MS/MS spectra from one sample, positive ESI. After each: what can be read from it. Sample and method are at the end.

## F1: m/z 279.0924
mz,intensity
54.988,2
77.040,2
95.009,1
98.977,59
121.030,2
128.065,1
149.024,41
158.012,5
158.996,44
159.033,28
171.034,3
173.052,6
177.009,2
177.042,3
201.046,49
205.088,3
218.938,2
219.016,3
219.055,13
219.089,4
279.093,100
Composition C18H16OP+; not identified further. Much of the strong signal is not assigned to this ion. It comes off at 11.3 min.

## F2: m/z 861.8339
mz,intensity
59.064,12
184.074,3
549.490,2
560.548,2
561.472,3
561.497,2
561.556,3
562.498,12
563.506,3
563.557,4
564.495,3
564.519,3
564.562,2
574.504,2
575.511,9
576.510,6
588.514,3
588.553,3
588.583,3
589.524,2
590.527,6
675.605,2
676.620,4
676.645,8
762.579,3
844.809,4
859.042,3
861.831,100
Mass differences fit NH3 to 844.809. It comes off at 11.3 min.

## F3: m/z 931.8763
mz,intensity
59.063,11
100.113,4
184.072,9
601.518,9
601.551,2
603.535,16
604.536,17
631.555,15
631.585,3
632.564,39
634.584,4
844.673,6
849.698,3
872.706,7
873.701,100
Composition C59H115N2O5+; not identified further. Another ion of the same compound would help confirm this. It comes off at 11.3 min.

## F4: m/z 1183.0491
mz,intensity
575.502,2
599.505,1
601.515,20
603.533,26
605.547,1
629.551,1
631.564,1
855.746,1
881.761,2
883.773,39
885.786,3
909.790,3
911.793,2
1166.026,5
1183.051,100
C75H140NO8+; most likely C75H136O8 as [M+NH4]+. No structure assigned. It comes off at 11.4 min.

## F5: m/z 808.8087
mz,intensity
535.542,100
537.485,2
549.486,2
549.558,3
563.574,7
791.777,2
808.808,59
C52H106NO4+; most likely C52H102O4 as [M+NH4]+. No structure assigned. Estimated probability 0.80. It comes off at 11.5 min.
Chance of each structure for C52H102O4 [M+NH4]+: 2-hexadecanoyloxyicosyl hexadecanoate, CCCCCCCCCCCCCCCCCCC(COC(=O)CCCCCCCCCCCCCCC)OC(=O)CCCCCCCCCCCCCCC: 0.14 | CCCCCCCCCCCCCCCCCCOC(=O)CCCCCCCCCCC(CCCCCC)OC(=O)CCCCCCCCCCCCCCC (in silico): 0.03 | not listed: 0.83
Assigned peaks: m/z 535.542 C36H71O2+ | m/z 563.574 C38H75O2+ | m/z 808.808 C52H106NO4+ precursor

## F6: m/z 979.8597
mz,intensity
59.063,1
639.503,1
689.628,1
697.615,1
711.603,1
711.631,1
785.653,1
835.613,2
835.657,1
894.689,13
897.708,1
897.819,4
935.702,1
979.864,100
Composition C62H116NaO6+; not identified further. Another ion of the same compound would help confirm this. It comes off at 11.6 min.

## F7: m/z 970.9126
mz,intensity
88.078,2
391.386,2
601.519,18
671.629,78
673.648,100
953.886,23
Tentative composition C63H120NO5+. It comes off at 11.6 min.
Assigned peaks: m/z 601.519 C39H69O4+ | m/z 673.648 C45H85O3+ | m/z 953.886 C63H117O5+

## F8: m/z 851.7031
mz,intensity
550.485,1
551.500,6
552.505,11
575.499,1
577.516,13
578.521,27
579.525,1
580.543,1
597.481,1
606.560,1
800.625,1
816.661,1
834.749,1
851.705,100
Tentative composition C53H96NaO6+. Another ion of the same compound would help confirm this. It comes off at 11.7 min.

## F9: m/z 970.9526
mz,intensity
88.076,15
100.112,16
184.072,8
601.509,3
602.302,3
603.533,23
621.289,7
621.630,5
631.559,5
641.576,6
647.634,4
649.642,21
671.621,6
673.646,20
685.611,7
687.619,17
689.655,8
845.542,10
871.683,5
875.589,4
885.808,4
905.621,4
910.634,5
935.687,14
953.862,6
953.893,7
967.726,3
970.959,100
Small ions: 100.112 C6H14N+, 88.076 C4H10NO+. It comes off at 11.8 min.

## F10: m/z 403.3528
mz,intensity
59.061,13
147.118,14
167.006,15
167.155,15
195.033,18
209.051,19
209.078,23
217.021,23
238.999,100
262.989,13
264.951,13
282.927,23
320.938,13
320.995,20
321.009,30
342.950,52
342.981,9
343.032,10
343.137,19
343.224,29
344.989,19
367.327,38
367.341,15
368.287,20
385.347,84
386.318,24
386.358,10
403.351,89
Small ions: 167.155 C10H19N2+, 147.118 C11H15+, 59.061 C2H7N2+. It comes off at 12.9 min.

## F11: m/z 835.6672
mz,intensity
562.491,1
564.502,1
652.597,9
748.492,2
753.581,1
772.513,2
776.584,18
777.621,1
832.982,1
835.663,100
Composition C47H93N2NaO6P+; not identified further. It comes off at 13.0 min.

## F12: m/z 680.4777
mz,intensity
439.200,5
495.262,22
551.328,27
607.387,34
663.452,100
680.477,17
[M+NH4]+ of C42H63O4P, probably Tris(2,4-di-tert-butylphenyl)phosphate, CC(C)(C)c1ccc(OP(=O)(Oc2ccc(C(C)(C)C)cc2C(C)(C)C)Oc2ccc(C(C)(C)C)cc2C(C)(C)C)c(C(C)(C)C)c1. Likely class: Organic phosphoric acids and derivatives. Estimated probability 0.73. It comes off at 13.0 min.
Chance of each structure for C42H63O4P [M+NH4]+: Tris(2,4-di-tert-butylphenyl)phosphate, CC(C)(C)c1ccc(OP(=O)(Oc2ccc(C(C)(C)C)cc2C(C)(C)C)Oc2ccc(C(C)(C)C)cc2C(C)(C)C)c(C(C)(C)C)c1: 0.73 | tris(3,5-ditert-butylphenyl) phosphate, CC(C)(C)c1cc(OP(=O)(Oc2cc(C(C)(C)C)cc(C(C)(C)C)c2)Oc2cc(C(C)(C)C)cc(C(C)(C)C)c2)cc(C(C)(C)C)c1: 0.04 | not listed: 0.23
Assigned peaks: m/z 551.328 C34H48O4P+ | m/z 663.452 C42H64O4P+ | m/z 680.477 C42H67NO4P+ precursor

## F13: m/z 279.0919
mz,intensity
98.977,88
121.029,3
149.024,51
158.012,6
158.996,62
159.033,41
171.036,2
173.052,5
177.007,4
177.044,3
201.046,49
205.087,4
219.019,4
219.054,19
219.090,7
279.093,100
Composition C18H16OP+; not identified further. Much of the strong signal is not assigned to this ion. It comes off at 13.3 min.

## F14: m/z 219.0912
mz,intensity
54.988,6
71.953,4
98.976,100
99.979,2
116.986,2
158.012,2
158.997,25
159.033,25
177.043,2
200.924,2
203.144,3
Likely metal adduct ion. Estimated probability 0.71. It comes off at 13.4 min.

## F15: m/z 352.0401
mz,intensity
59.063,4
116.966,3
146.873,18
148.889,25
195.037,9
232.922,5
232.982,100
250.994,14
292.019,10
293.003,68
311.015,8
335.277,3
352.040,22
Unknown. It comes off at 13.5 min.

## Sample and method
Organism or sample type: Mus musculus
Treatment: control diet
Genotype: db/+ heterozygote
Method: QTOF positive mode
Material: sciatic nerve
Time: 36 weeks of age
Strain: BKS (C57BLKS/J)
Dataset: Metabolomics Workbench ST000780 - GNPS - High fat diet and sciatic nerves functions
Keywords: Metabolomics Workbench, ST000780, MS analysis
Accession: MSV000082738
